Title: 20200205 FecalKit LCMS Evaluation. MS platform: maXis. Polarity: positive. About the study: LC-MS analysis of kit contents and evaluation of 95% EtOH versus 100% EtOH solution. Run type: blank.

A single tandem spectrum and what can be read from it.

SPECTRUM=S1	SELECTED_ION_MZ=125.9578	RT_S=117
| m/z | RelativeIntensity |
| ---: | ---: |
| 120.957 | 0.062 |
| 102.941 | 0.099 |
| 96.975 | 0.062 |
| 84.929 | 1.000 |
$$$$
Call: Likely inorganic or metal-containing ion.
